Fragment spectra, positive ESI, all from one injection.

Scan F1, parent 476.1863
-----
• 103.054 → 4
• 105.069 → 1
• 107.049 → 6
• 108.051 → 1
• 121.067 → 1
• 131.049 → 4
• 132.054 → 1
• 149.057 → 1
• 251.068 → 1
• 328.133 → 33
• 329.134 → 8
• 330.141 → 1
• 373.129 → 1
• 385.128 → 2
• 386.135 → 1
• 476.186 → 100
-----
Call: Small ions: 103.054 C8H7+. Tentative formulas, best first: C26H31NNaO4S+ (score 0.14, explains 93%). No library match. It comes off at 309 s.

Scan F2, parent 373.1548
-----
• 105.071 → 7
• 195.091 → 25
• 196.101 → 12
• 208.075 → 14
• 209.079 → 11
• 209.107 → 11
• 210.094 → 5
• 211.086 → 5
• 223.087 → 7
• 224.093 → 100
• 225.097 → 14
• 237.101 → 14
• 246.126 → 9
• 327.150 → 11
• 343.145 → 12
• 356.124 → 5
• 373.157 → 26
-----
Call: Precursor loses CH2O to 343.145, CH2O2 to 327.150. Tentative formulas, best first: C15H25N4O5S+ (score 0.19, explains 87%). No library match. It comes off at 311 s.

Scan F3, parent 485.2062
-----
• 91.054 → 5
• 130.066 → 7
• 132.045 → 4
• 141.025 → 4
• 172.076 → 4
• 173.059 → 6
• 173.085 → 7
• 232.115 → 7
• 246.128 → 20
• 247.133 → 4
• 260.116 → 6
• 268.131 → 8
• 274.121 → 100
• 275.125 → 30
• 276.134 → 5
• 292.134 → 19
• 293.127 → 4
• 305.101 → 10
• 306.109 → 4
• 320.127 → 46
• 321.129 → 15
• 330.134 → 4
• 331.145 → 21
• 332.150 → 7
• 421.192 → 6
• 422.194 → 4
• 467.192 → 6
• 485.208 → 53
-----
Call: Small ions: 130.066 C9H8N+, 91.054 C7H7+. Tentative formulas, best first: C21H33N4O7S+ (score 0.16, explains 97%). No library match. It comes off at 321 s.

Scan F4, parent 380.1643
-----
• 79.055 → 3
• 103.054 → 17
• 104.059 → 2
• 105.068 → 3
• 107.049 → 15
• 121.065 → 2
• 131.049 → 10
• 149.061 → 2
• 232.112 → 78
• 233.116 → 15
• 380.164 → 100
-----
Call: C26H22NO2+; most likely C26H22NO2 as [M]+. No structure assigned. It comes off at 326 s.
Peak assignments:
  103.054 C8H7+
  107.049 C7H7O+
  131.049 C9H7O+
  232.112 C17H14N+
  380.164 C26H22NO2+ precursor
Structure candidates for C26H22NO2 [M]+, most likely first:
  0.07 O=C(O)C(Cc1ccccc1)[n+]1cc(-c2ccccc2)cc(-c2ccccc2)c1 (in silico)
  0.05 O=C(O)C(Cc1ccccc1)[n+]1c(-c2ccccc2)cccc1-c1ccccc1 (in silico)
  0.88 something else

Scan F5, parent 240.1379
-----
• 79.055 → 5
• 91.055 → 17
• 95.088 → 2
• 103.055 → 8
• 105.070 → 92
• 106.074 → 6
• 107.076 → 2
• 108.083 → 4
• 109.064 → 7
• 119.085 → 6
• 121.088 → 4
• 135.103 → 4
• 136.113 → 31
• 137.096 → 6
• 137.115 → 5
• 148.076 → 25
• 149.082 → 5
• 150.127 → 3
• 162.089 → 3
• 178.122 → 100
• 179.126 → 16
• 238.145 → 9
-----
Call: C16H18NO+; most likely C16H17NO as [M+H]+. No structure assigned. It comes off at 329 s.
Peak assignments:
  91.055 C7H7+
  103.055 C8H7+
  105.070 C8H9+
  109.064 C7H9O+
  119.085 C9H11+
  136.113 C9H14N+
  137.096 C9H13O+
  148.076 C9H10NO+
Structure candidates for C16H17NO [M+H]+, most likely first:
  0.22 2-phenyl-N-(2-phenylethyl)acetamide, O=C(Cc1ccccc1)NCCc1ccccc1
  0.78 something else

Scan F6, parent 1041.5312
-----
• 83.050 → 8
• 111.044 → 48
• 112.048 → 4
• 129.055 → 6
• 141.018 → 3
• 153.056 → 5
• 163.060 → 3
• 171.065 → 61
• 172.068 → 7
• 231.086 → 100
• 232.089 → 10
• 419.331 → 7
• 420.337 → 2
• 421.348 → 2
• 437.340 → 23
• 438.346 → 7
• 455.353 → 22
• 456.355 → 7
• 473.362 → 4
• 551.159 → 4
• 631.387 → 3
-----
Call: C52H81O21+; most likely C52H80O21 as [M+H]+. No structure assigned. It comes off at 335 s.
Peak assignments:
  83.050 C5H7O+
  111.044 C6H7O2+
  129.055 C6H9O3+
  153.056 C8H9O3+
  171.065 C8H11O4+
  231.086 C10H15O6+
  419.331 C30H43O+
  437.340 C30H45O2+
  455.353 C30H47O3+
  473.362 C30H49O4+

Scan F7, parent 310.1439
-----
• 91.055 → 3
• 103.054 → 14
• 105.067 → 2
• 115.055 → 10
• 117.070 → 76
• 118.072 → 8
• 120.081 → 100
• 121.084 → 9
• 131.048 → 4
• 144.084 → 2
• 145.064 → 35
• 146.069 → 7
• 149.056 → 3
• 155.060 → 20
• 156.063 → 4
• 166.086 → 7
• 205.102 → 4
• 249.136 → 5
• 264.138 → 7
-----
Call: C19H20NO3+; most likely C19H19NO3 as [M+H]+. No structure assigned. It comes off at 336 s.
Peak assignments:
  103.054 C8H7+
  115.055 C9H7+
  117.070 C9H9+
  120.081 C8H10N+
  145.064 C10H9O+
  166.086 C9H12NO2+
  264.138 C18H18NO+

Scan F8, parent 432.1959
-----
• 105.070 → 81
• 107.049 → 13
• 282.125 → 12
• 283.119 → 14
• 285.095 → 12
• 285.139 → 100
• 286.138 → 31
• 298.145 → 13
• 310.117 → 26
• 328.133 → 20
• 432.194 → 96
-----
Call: Precursor loses C6H10O4 to 286.138. Small ions: 107.049 C7H7O+, 105.070 C8H9+. Tentative formulas, best first: C22H30N3O4S+ (score 0.15, explains 93%). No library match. It comes off at 339 s.

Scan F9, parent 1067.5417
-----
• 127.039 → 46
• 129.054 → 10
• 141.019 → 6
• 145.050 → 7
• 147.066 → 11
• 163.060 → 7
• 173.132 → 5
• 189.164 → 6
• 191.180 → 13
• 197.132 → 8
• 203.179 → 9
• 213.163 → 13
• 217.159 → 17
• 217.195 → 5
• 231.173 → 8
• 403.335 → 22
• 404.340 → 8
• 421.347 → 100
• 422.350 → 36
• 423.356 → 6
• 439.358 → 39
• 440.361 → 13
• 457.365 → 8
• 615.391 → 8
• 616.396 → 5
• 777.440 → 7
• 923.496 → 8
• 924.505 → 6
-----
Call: Tentative composition C54H84N4NaO12S2+. Another ion of the same compound would help confirm this. It comes off at 342 s.
Peak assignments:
  127.039 C6H7O3+
  129.054 C6H9O3+
  141.019 C6H5O4+
  173.132 C13H17+
  189.164 C14H21+
  191.180 C14H23+
  197.132 C15H17+
  203.179 C15H23+
  217.159 C15H21O+
  217.195 C16H25+

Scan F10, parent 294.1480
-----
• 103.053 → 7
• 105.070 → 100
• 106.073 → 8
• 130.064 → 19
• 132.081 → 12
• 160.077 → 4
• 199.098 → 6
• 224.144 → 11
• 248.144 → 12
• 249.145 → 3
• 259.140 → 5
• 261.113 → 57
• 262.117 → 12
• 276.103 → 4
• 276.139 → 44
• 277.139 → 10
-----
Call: Precursor loses H2O to 276.139. Small ions: 132.081 C9H10N+, 105.070 C8H9+. No formula scored well. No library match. It comes off at 346 s.

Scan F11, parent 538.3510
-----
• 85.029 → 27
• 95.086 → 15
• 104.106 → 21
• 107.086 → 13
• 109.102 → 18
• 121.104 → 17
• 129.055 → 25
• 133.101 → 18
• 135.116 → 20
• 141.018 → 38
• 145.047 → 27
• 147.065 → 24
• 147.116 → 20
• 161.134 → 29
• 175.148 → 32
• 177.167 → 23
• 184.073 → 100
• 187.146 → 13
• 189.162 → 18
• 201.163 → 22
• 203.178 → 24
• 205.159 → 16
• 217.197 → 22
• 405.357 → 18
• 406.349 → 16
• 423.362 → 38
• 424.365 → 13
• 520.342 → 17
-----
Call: C26H53NO8P+; most likely C26H52NO8P as [M+H]+. No structure assigned. A better scan would help confirm this. It comes off at 364 s.
Peak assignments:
  85.029 C4H5O2+
  95.086 C7H11+
  107.086 C8H11+
  109.102 C8H13+
  129.055 C6H9O3+
  133.101 C10H13+
  135.116 C10H15+
  141.018 C6H5O4+
  147.065 C6H11O4+
  147.116 C11H15+
  175.148 C13H19+
  184.073 C5H15NO4P+
  205.159 C14H21O+
  405.357 C23H49O5+
  520.342 C26H51NO7P+

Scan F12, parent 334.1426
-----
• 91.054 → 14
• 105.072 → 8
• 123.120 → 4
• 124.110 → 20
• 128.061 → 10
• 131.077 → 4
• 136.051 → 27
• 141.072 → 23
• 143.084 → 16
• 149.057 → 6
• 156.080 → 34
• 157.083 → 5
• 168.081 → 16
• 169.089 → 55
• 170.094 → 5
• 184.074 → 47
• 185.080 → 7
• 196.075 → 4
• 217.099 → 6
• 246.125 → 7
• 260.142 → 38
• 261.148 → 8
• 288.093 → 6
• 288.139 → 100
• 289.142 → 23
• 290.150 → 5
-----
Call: Precursor loses C2H2O3 to 260.142. Small ions: 156.080 C11H10N+, 91.054 C7H7+. No formula scored well. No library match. It comes off at 365 s.

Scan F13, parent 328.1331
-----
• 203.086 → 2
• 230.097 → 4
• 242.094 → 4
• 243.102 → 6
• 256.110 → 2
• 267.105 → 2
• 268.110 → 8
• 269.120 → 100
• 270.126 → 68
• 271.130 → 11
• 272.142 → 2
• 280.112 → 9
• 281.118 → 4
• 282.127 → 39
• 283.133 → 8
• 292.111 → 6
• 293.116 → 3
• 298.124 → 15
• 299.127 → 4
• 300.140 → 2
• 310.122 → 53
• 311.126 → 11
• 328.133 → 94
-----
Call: C22H18NO2+; most likely C22H17NO2 as [M+H]+. No structure assigned. It comes off at 373 s.
Peak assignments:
  269.120 C20H15N+•
  280.112 C21H14N+
  282.127 C21H16N+
  292.111 C22H14N+
  298.124 C21H16NO+
  310.122 C22H16NO+
  328.133 C22H18NO2+ precursor

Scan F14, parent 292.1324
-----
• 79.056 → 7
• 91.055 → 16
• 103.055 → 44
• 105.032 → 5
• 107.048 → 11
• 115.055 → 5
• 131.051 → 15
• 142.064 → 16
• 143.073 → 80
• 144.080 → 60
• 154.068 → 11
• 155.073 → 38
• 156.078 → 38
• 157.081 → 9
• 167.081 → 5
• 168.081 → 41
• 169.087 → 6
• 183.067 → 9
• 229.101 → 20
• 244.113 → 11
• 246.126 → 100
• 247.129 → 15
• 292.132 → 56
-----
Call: Small ions: 144.080 C10H10N+, 115.055 C9H7+, 91.055 C7H7+. Possible markers: 91.055 (benzyl or tropylium). No formula scored well. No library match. It comes off at 385 s.

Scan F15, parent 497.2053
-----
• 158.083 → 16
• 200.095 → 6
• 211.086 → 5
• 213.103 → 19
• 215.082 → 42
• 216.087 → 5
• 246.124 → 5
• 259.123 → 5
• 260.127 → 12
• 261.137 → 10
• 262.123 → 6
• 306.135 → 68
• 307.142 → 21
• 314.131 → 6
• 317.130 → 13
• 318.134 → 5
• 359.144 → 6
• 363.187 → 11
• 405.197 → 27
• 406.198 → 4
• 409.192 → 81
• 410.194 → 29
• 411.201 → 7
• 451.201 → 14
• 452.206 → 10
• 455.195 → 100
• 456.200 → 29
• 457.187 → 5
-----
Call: Precursor loses C2H2O to 455.195, CH2O2 to 451.201. No formula scored well. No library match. It comes off at 386 s.

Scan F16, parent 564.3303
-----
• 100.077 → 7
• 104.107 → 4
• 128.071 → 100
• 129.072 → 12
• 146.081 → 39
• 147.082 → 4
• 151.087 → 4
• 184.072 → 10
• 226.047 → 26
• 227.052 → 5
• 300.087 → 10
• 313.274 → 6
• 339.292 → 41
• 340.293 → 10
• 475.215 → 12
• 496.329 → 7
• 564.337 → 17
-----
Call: Small ions: 146.081 C6H12NO3+, 128.071 C6H10NO2+. No formula scored well. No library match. It comes off at 420 s.

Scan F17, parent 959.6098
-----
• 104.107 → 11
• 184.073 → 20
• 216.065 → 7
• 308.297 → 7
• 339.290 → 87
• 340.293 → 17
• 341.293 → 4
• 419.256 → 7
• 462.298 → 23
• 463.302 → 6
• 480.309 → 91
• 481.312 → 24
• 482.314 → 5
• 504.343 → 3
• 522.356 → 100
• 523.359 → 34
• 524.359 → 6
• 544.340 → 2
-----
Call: Tentative composition C46H93N2O14P2+. It comes off at 429 s.
Peak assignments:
  104.107 C5H14NO+
  184.073 C5H15NO4P+
  216.065 C12H10NO3+
  339.290 C21H39O3+

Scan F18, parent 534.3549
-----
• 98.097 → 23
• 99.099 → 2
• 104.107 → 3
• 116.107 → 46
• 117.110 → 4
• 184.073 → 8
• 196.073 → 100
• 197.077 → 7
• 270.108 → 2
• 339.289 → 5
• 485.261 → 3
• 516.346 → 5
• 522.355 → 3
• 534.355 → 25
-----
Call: Likely the lipid LPC 19:2 (C27H52NO7P, [M+H]+). It comes off at 433 s.
Peak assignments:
  98.097 C6H12N+
  116.107 C6H14NO+
  184.073 C5H15NO4P+
  196.073 C6H15NO4P+
  339.289 C21H39O3+
  516.346 C27H51NO6P+
  534.355 C27H53NO7P+ precursor

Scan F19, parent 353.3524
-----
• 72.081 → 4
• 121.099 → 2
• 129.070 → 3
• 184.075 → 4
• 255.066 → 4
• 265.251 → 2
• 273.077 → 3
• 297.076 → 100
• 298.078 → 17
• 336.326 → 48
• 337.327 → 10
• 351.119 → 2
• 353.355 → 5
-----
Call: Tentative composition C22H45N2O+. Much of the strong signal is not assigned to this ion. It comes off at 434 s.

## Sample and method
Source given for the study: food metagenome
Acquired on: maXis
Material: peanut
Method: dilution 5x
Study: GFOP - subsets - Qemistree
Tags: food, global foodomics
